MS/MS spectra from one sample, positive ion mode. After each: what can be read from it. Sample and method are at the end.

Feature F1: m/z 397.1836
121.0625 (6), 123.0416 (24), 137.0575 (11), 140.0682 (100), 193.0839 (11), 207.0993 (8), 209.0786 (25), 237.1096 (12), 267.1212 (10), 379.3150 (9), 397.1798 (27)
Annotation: Ion formula C18H30NaO8+; adduct and structure open. This scan alone may not settle the call. Retention 548 s.

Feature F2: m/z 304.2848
85.1012 (12, C6H13+), 88.0758 (5, C4H10NO+), 95.0854 (5, C7H11+), 97.0649 (6, C6H9O+), 99.0440 (6, C5H7O2+), 101.0598 (6, C5H9O2+), 109.0649 (5, C7H9O+), 113.0597 (8, C6H9O2+), 122.0812 (47, C4H12NO3+), 123.0803 (7), 226.1804 (5), 227.1841 (17), 263.1623 (11), 304.2849 (100, C17H38NO3+ (precursor))
Annotation: Best ion formula, uncertain: C17H38NO3+. Estimated probability 0.59. Retention 548 s.

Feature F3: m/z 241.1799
81.0701 (17, C6H9+), 95.0856 (17, C7H11+), 97.0649 (18, C6H9O+), 105.0701 (14, C8H9+), 107.0856 (16, C8H11+), 121.1013 (30, C9H13+), 131.0856 (20, C10H11+), 145.1012 (17, C11H13+ loss of C3H12O3), 147.1169 (47, C11H15+ loss of C3H10O3), 187.1483 (52, C14H19+ loss of 3 H2O), 200.2374 (100), 205.1592 (16, C14H21O+ loss of 2 H2O), 223.1695 (83, C14H23O2+ loss of H2O), 241.1821 (16, C14H25O3+ (precursor))
Annotation: Ion formula C14H25O3+; adduct and structure open. Estimated probability 0.98. Retention 549 s.

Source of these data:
Acquired on: Q Exactive
Sample metadata: run type: blank
Study: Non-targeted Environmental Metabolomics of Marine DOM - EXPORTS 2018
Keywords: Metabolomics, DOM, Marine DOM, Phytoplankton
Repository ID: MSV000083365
